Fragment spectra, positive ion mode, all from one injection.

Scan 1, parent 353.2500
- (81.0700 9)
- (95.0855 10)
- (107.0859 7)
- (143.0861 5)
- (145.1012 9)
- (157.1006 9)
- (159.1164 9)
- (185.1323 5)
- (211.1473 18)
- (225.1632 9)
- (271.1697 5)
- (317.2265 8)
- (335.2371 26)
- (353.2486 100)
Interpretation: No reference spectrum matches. No formula scored well. Low-mass fragments fit 145.1012 C11H13+, 143.0861 C11H11+, 107.0859 C8H11+, 95.0855 C7H11+, 81.0700 C6H9+. Retention time: 4.3 min.

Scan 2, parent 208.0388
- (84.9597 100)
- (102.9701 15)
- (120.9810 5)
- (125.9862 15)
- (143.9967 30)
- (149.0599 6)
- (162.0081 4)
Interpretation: Reads as calcium adduct ion (CaC7H10N3O2+). Retention time: 4.7 min.

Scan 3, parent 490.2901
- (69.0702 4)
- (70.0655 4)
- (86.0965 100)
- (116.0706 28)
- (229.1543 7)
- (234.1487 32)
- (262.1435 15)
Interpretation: Best ion formula, uncertain: C26H40N3O6+. Likely class: Carboxylic acids and derivatives. Retention time: 4.5 min.
Annotated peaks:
69.0702: C5H9+
86.0965: C5H12N+
116.0706: C5H10NO2+
229.1543: C11H21N2O3+
234.1487: C14H20NO2+
262.1435: C15H20NO3+

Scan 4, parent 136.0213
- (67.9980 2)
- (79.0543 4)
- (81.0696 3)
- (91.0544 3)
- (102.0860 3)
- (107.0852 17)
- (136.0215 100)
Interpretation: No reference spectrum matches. No formula scored well. Retention time: 4.6 min.

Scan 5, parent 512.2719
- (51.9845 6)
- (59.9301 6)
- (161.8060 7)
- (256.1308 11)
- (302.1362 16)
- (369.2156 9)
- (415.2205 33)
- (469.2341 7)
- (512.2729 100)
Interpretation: C26H39N3NaO6+; most likely C26H39N3O6 as [M+Na]+. No structure assigned. A better scan would help confirm this. Retention time: 4.5 min.
Annotated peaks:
256.1308: C14H19NNaO2+
512.2729: C26H39N3NaO6+ precursor

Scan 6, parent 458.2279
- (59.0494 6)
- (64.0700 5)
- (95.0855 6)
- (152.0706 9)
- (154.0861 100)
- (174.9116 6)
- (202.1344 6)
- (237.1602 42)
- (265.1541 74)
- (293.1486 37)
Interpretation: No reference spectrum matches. Candidate ion formulas, none certain: C24H32N3O6+, score 0.60. Top candidate: [M+H]+ of C24H31N3O6. If C24H32N3O6+: assigned ions: 293.1486 C15H21N2O4+, 265.1541 C14H21N2O3+, 237.1602 C13H21N2O2+, 202.1344 C12H16N3+, 154.0861 C8H12NO2+, 152.0706 C8H10NO2+, 95.0855 C7H11+, 59.0494 C3H7O+. Retention time: 4.3 min.

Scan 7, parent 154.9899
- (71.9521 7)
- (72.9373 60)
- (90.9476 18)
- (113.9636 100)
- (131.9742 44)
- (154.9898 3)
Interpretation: Reads as inorganic or metal-containing ion. Retention time: 4.6 min.

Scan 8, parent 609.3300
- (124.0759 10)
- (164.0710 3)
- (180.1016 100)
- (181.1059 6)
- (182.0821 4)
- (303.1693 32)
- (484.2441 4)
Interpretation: C33H45N4O7+; most likely C33H44N4O7 as [M+H]+. No structure assigned. Likely class: Tetrapyrroles and derivatives. Retention time: 4.2 min.
Structure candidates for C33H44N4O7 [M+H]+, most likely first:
0.30 CCC1=C(C)C(Cc2[nH]c(Cc3[nH]c(CC4NC(=O)C(C)=C4CCO)c(C)c3CCC(=O)O)c(CCC(=O)O)c2C)NC1=O
0.04 CC=C1C(=O)NC(Cc2[nH]c(Cc3[nH]c(=CC4NC(=O)C(C)C4CC)c(=CO)c3CCC(=O)O)c(CCC(=O)O)c2C)C1C
0.04 CCC1C(=O)NC(Cc2[nH]c(Cc3[nH]c(C=C4NC(=O)C(C)C4CC)c(C)c3CCC(=O)O)c(CCC(=O)O)c2C)C1=CO
0.62 none of these
Annotated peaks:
124.0759: C7H10NO+
180.1016: C10H14NO2+
182.0821: C9H12NO3+
303.1693: C17H23N2O3+

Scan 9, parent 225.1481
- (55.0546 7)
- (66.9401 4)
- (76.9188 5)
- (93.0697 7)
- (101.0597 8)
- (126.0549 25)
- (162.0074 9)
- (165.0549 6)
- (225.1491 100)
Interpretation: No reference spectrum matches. No formula scored well. Low-mass fragments fit 101.0597 C5H9O2+, 93.0697 C7H9+, 55.0546 C4H7+. Retention time: 4.8 min.

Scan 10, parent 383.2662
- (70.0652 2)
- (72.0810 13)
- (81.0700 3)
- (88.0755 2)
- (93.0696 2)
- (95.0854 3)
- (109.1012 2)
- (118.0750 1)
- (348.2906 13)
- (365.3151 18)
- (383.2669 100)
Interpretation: Ion formula C22H36N2NaO2+; adduct and structure open. Another ion of the same compound would help confirm this. Retention time: 4.6 min.

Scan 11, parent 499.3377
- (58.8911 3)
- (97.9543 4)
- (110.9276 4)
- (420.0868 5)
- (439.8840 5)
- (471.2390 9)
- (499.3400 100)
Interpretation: Best ion formula, uncertain: C29H48NaO5+. Another ion of the same compound would help confirm this. Retention time: 5.1 min.

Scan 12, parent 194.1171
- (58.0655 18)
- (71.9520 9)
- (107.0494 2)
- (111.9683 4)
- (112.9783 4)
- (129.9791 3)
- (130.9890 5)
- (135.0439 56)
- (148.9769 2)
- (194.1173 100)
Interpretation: C11H16NO2+; most likely C11H16NO2 as [M]+. No structure assigned. Retention time: 4.6 min.
Structure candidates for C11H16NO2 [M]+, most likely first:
0.48 (4-carboxyphenyl)methyl-trimethylazanium, C[N+](C)(C)Cc1ccc(C(=O)O)cc1
0.03 (3-carboxyphenyl)methyl-trimethylazanium, C[N+](C)(C)Cc1cccc(C(=O)O)c1
0.49 none of these
Annotated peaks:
58.0655: C3H8N+ loss of C8H8O2
107.0494: C7H7O+ loss of C4H9NO
135.0439: C8H7O2+ loss of C3H9N
194.1173: C11H16NO2+ precursor

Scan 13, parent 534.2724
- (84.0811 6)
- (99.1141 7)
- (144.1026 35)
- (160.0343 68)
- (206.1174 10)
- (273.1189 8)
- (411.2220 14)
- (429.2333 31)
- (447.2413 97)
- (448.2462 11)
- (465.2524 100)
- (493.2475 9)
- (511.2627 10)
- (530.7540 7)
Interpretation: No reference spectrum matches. Candidate ion formulas, none certain: C25H44NO9S+, score 0.24. Low-mass fragments fit 144.1026 C7H14NO2+, 84.0811 C5H10N+. Retention time: 4.5 min.

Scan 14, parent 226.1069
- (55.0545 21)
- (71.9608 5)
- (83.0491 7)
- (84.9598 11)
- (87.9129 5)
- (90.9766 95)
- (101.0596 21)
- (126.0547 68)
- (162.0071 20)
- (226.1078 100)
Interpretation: Best ion formula, uncertain: C11H16NO4+. A better scan would help confirm this. Retention time: 4.8 min.

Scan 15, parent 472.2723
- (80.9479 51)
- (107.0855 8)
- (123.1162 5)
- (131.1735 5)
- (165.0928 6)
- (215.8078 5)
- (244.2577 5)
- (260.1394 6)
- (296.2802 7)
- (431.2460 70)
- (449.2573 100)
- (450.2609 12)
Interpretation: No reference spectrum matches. No formula scored well. Low-mass fragments fit 123.1162 C9H15+, 107.0855 C8H11+. Retention time: 5.1 min.

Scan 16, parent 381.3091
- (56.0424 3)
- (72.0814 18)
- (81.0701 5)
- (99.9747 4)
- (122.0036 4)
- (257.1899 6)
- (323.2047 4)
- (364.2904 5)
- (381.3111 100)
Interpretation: Ion formula C22H41N2O3+; adduct and structure open. A better scan would help confirm this. Retention time: 4.6 min.

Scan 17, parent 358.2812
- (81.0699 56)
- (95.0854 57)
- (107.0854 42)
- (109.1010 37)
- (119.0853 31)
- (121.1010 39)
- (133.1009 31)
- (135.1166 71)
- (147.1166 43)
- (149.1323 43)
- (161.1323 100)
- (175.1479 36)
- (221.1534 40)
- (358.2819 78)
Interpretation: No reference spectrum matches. No formula scored well. Low-mass fragments fit 161.1323 C12H17+, 149.1323 C11H17+, 147.1166 C11H15+, 135.1166 C10H15+, 133.1009 C10H13+, 121.1010 C9H13+, 119.0853 C9H11+, 109.1010 C8H13+, 107.0854 C8H11+, 95.0854 C7H11+, 81.0699 C6H9+. Retention time: 5.1 min.

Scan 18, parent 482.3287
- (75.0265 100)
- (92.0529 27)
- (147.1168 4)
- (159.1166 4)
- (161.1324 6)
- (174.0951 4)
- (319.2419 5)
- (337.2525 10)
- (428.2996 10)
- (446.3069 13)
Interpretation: [M+H]+ of C27H47NO4S; best candidate, uncertain: CSCCNC(=O)CCC(C)C1CCC2C3C(O)C(O)C4CC(O)CCC4(C)C3CCC12C. Likely class: Steroids and steroid derivatives. Retention time: 4.8 min.
Structure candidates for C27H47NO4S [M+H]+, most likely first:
0.58 CSCCNC(=O)CCC(C)C1CCC2C3C(O)C(O)C4CC(O)CCC4(C)C3CCC12C
0.17 CSCCNC(=O)CCC(C)C1CCC2C3C(O)CC4CC(O)CCC4(C)C3CC(O)C12C
0.25 none of these
Annotated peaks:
75.0265: C3H7S+
92.0529: C3H10NS+
161.1324: C12H17+
319.2419: C24H31+ loss of C3H17NO4S
337.2525: C24H33O+ loss of C3H15NO3S
428.2996: C27H42NOS+ loss of 3 H2O
446.3069: C27H44NO2S+ loss of 2 H2O

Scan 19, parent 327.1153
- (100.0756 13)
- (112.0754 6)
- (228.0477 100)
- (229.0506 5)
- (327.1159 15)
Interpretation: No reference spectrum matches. Candidate ion formulas, none certain: C18H19N2O2S+, score 0.55; C12H20N2NaO7+, score 0.15. Top candidate: [M+H]+ of C18H18N2O2S. If C18H19N2O2S+: peaks explained: 228.0477 C13H10NOS+, 112.0754 C6H10NO+, 100.0756 C5H10NO+. Retention time: 4.6 min.

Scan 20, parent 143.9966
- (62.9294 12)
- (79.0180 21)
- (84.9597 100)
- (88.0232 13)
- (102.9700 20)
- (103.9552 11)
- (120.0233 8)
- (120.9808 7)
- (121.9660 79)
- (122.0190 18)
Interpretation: Reads as inorganic or metal-containing ion. Retention time: 4.7 min.

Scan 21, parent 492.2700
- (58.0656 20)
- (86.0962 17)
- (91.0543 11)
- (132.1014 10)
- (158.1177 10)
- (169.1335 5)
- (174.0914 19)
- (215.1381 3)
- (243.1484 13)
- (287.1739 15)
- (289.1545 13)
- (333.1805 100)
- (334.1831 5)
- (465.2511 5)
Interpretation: Best ion formula, uncertain: C25H38N3O7+. Retention time: 4.7 min.
Annotated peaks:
58.0656: C3H8N+
86.0962: C5H12N+
91.0543: C7H7+
132.1014: C6H14NO2+
158.1177: C8H16NO2+
169.1335: C9H17N2O+
174.0914: C11H12NO+
243.1484: C15H19N2O+
287.1739: C17H23N2O2+
289.1545: C16H21N2O3+
333.1805: C18H25N2O4+ loss of C7H13NO3

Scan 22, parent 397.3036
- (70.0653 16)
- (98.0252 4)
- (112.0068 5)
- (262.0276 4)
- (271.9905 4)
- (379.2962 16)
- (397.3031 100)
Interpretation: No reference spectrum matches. Candidate ion formulas, none certain: C22H41N2O4+, score 0.68. Top candidate: [M+H]+ of C22H40N2O4. If C22H41N2O4+: fragment formulas: 379.2962 C22H39N2O3+, 70.0653 C4H8N+. Retention time: 4.7 min.

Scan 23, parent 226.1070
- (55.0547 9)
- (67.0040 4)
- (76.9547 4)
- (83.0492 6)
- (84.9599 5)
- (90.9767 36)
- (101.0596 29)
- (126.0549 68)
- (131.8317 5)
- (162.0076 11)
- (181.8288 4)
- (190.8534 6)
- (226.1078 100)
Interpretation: Best ion formula, uncertain: C11H16NO4+. This spectrum alone may not be enough to confirm it. Retention time: 4.3 min.
Structure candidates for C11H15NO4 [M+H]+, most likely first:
0.12 5-(3-hydroxy-2-methyl-4-oxo-1-pyridinyl)pentanoic acid, Cc1c(O)c(=O)ccn1CCCCC(=O)O
0.04 Cc1cc(O)cc(=O)n1CCCCC(=O)O (in silico)
0.84 none of these
Annotated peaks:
55.0547: C4H7+ loss of C7H9NO4
83.0492: C5H7O+ loss of C6H9NO3
101.0596: C5H9O2+ loss of C6H7NO2
126.0549: C6H8NO2+ loss of C5H8O2
226.1078: C11H16NO4+ precursor

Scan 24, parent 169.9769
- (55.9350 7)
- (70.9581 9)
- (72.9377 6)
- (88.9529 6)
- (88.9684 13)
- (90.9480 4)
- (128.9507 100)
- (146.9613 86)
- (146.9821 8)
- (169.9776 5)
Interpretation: Reads as inorganic or metal-containing ion. Retention time: 4.5 min.

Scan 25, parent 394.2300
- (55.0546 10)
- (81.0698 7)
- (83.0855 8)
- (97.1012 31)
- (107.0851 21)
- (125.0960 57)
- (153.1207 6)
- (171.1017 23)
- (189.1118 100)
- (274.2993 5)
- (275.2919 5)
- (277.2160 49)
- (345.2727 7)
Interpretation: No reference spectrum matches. No formula scored well. Low-mass fragments fit 171.1017 C9H15O3+, 107.0851 C8H11+, 97.1012 C7H13+, 83.0855 C6H11+, 81.0698 C6H9+, 55.0546 C4H7+. Retention time: 4.4 min.

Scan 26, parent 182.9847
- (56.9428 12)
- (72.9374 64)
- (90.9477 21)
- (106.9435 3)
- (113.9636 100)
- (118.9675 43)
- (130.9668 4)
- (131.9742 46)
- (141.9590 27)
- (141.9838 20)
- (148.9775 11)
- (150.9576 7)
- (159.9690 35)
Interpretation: Reads as inorganic or metal-containing ion. Retention time: 4.7 min.

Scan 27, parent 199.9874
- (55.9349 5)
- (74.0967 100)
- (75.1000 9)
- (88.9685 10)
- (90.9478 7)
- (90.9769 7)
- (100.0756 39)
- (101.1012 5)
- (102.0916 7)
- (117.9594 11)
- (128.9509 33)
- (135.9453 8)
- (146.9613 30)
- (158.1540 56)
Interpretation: Reads as inorganic or metal-containing ion. Retention time: 4.7 min.

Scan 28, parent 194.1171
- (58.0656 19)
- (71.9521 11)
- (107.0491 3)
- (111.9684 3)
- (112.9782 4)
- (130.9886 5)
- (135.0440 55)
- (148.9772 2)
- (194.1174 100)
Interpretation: C11H16NO2+; most likely C11H16NO2 as [M]+. No structure assigned. Retention time: 5.2 min.
Structure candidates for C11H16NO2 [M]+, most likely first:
0.48 (4-carboxyphenyl)methyl-trimethylazanium, C[N+](C)(C)Cc1ccc(C(=O)O)cc1
0.03 (3-carboxyphenyl)methyl-trimethylazanium, C[N+](C)(C)Cc1cccc(C(=O)O)c1
0.49 none of these
Annotated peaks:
58.0656: C3H8N+ loss of C8H8O2
107.0491: C7H7O+ loss of C4H9NO
135.0440: C8H7O2+ loss of C3H9N
194.1174: C11H16NO2+ precursor

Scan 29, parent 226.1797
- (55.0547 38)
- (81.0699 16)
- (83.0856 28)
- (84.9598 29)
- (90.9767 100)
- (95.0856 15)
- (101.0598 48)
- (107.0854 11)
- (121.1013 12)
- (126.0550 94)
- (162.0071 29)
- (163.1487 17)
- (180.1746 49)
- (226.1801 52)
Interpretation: Best ion formula, uncertain: C13H24NO2+. A better scan would help confirm this. Retention time: 4.3 min.
Annotated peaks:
55.0547: C4H7+ loss of C9H17NO2
81.0699: C6H9+ loss of C7H15NO2
83.0856: C6H11+ loss of C7H13NO2
95.0856: C7H11+ loss of C6H13NO2
101.0598: C5H9O2+ loss of C8H15N
107.0854: C8H11+ loss of C5H13NO2
121.1013: C9H13+ loss of C4H11NO2
126.0550: C6H8NO2+ loss of C7H16
163.1487: C12H19+ loss of CH5NO2
180.1746: C12H22N+ loss of CH2O2
226.1801: C13H24NO2+ precursor

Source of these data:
Organism: Rattus norvegicus
MS platform: Q Exactive
Preparation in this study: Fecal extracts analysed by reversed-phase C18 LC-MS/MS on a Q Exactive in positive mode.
Sample metadata: material: feces; treatment: prebiotic diet
Data set: ONR Primary - Rat - fecal
MassIVE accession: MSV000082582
